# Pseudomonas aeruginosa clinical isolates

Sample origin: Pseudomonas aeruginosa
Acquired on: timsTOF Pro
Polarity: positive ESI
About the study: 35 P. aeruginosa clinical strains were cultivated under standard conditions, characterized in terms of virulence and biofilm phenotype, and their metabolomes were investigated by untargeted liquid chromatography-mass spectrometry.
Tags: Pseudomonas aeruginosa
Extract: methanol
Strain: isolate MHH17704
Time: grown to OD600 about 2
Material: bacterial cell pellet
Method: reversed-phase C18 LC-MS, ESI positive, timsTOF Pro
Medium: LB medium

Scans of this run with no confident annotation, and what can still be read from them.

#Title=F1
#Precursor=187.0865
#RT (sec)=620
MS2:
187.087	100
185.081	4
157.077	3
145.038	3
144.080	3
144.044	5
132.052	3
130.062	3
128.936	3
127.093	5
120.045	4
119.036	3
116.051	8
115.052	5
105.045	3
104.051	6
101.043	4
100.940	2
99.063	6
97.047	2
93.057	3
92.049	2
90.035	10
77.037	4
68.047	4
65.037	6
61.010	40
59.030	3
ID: Tentative composition C11H11N2O+.

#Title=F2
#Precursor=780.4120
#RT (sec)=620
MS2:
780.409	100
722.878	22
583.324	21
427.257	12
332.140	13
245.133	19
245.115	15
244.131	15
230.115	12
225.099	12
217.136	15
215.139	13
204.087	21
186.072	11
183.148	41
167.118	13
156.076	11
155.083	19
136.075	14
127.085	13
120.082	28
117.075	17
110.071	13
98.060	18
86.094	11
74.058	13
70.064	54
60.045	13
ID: Low-mass fragments fit 167.118 C9H15N2O+, 110.071 C5H8N3+, 98.060 C5H8NO+, 60.045 C2H6NO+. Commonly read as 110.071 (histidine immonium), though other structures fit.

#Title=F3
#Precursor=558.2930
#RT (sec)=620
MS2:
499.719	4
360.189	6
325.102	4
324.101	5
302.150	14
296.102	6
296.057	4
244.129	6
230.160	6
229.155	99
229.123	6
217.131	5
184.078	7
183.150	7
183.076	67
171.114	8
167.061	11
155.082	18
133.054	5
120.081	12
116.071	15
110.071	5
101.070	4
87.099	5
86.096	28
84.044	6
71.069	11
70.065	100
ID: Likely formula C28H39N5O7 ([M+H]+, ion C28H40N5O7+). Confidence 0.89.
Peaks: m/z 70.065 C4H8N+ | m/z 84.044 C4H6NO+ | m/z 101.070 C4H9N2O+ | m/z 110.071 C5H8N3+ | m/z 116.071 C5H10NO2+ | m/z 120.081 C8H10N+ | m/z 155.082 C7H11N2O2+ | m/z 167.061 C11H7N2+ | m/z 183.076 C8H11N2O3+ | m/z 183.150 C10H19N2O+ | m/z 229.123 C15H17O2+ | m/z 229.155 C11H21N2O3+ | m/z 244.129 C10H18N3O4+ | m/z 302.150 C16H20N3O3+ | m/z 360.189 C14H26N5O6+

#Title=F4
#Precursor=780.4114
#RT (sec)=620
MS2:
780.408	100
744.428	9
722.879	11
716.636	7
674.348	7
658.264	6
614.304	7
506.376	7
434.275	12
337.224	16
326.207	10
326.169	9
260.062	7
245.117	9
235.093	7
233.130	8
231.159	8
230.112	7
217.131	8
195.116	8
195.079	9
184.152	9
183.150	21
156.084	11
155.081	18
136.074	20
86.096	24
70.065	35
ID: Low-mass fragments fit 70.065 C4H8N+. Commonly read as 70.065 (proline immonium), though other structures fit.

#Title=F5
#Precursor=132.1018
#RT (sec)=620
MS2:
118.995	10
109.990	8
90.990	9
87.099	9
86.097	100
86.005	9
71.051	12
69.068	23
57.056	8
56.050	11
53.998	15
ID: Likely formula C6H13NO2 ([M+H]+, ion C6H14NO2+). Class: Carboxylic acids and derivatives. A better scan would help confirm this. Confidence 0.93.
Chance of each structure for C6H13NO2 [M+H]+: Leucine, CC(C)CC(N)C(=O)O, p=0.47 | Isoleucine, CCC(C)C(N)C(=O)O, p=0.07 | something else, p=0.46
Peaks: m/z 56.050 C3H6N+ (loss of C3H8O2) | m/z 86.097 C5H12N+ (loss of CH2O2)

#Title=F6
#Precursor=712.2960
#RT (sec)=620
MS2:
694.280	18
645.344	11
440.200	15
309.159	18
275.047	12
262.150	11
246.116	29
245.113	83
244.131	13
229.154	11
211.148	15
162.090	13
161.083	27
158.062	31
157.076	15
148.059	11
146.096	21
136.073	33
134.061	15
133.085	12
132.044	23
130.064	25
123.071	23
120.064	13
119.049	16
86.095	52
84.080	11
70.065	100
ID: Low-mass fragments fit 161.083 C8H9N4+, 157.076 C10H9N2+, 70.065 C4H8N+. Commonly read as 70.065 (proline immonium), though other structures fit.

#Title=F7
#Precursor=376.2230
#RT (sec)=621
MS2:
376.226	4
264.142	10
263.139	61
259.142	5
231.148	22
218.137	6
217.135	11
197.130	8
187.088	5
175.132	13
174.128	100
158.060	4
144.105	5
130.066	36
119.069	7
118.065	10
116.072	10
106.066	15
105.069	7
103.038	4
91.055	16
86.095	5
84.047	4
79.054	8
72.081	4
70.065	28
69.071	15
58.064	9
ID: Tentative composition C20H30N3O4+. Confidence 0.88.
Peaks: m/z 58.064 C3H8N+ | m/z 69.071 C5H9+ | m/z 70.065 C4H8N+ | m/z 79.054 C6H7+ | m/z 91.055 C7H7+ | m/z 105.069 C8H9+ | m/z 106.066 C7H8N+ | m/z 118.065 C8H8N+ | m/z 130.066 C9H8N+ | m/z 158.060 C10H8NO+ | m/z 174.128 C12H16N+ | m/z 197.130 C10H17N2O2+ | m/z 263.139 C14H19N2O3+ | m/z 376.226 C20H30N3O4+ (precursor)

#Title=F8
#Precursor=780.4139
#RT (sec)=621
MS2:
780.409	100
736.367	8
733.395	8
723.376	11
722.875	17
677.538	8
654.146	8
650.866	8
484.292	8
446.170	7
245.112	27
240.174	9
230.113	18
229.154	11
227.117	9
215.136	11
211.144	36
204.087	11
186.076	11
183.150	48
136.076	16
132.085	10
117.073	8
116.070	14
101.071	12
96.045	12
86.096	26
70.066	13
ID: Low-mass fragments fit 136.076 C8H10NO+, 116.070 C5H10NO2+, 101.071 C4H9N2O+, 96.045 C5H6NO+, 70.066 C4H8N+. Commonly read as 136.076 (tyrosine immonium), 70.066 (proline immonium), though other structures fit.

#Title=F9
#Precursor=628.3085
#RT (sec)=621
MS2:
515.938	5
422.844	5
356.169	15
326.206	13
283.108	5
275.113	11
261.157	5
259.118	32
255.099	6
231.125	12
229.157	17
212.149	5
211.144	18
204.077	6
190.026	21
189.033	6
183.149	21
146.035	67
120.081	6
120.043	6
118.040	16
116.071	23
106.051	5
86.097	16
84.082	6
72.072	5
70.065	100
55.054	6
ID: Low-mass fragments fit 146.035 C7H4N3O+, 120.081 C8H10N+, 118.040 C6H4N3+, 116.071 C5H10NO2+, 86.097 C5H12N+, 55.054 C4H7+. Commonly read as 86.097 (leucine or isoleucine immonium), though other structures fit.

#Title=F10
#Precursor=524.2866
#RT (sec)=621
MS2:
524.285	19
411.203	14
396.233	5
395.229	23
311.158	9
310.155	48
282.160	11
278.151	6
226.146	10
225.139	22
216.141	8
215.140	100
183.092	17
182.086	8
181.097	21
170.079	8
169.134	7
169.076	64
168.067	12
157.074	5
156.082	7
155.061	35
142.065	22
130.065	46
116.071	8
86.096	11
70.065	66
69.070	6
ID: Low-mass fragments fit 169.134 C9H17N2O+, 155.061 C10H7N2+, 130.065 C9H8N+, 116.071 C5H10NO2+, 86.096 C5H12N+, 70.065 C4H8N+, 69.070 C5H9+. Commonly read as 130.065 (indole methylene), 70.065 (proline immonium), though other structures fit.

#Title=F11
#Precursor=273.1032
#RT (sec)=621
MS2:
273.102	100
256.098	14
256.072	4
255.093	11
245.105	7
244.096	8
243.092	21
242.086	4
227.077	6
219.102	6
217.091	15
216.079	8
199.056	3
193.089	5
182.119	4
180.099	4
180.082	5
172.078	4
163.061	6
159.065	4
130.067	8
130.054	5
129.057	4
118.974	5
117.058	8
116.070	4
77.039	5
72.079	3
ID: Tentative composition C18H13N2O+. A better scan would help confirm this.

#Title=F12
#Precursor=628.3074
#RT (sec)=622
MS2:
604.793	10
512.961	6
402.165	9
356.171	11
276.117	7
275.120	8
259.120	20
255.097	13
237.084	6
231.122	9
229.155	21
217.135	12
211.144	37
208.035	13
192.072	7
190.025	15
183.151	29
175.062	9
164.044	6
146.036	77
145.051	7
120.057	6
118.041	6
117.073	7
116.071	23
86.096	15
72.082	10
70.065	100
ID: Low-mass fragments fit 145.051 C7H5N4+, 116.071 C5H10NO2+, 86.096 C5H12N+, 70.065 C4H8N+. Commonly read as 70.065 (proline immonium), though other structures fit.

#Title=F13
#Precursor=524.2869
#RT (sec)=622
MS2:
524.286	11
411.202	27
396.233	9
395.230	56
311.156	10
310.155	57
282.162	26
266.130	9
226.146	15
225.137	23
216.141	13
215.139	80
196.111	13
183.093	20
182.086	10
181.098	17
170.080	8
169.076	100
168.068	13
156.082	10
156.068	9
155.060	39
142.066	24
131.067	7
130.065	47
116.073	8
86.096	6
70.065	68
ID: Low-mass fragments fit 130.065 C9H8N+, 70.065 C4H8N+. Commonly read as 130.065 (indole methylene), 70.065 (proline immonium), though other structures fit.

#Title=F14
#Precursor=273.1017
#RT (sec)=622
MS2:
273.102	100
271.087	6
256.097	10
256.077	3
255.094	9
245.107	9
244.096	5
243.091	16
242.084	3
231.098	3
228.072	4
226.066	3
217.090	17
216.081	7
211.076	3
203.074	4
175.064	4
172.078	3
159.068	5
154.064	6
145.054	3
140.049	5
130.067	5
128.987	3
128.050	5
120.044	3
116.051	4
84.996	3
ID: Likely formula C18H12N2O ([M+H]+, ion C18H13N2O+).

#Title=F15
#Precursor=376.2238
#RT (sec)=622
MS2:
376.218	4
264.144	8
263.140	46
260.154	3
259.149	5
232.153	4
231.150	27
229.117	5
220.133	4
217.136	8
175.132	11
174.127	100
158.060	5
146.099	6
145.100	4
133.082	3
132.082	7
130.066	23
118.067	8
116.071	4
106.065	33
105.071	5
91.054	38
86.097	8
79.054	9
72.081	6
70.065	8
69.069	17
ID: Tentative composition C20H30N3O4+. Confidence 0.88.
Peaks: m/z 69.069 C5H9+ | m/z 70.065 C4H8N+ | m/z 72.081 C4H10N+ | m/z 79.054 C6H7+ | m/z 86.097 C5H12N+ | m/z 91.054 C7H7+ | m/z 106.065 C7H8N+ | m/z 130.066 C9H8N+ | m/z 132.082 C9H10N+ | m/z 158.060 C10H8NO+ | m/z 174.127 C12H16N+ | m/z 220.133 C13H18NO2+ | m/z 231.150 C14H19N2O+ | m/z 263.140 C14H19N2O3+
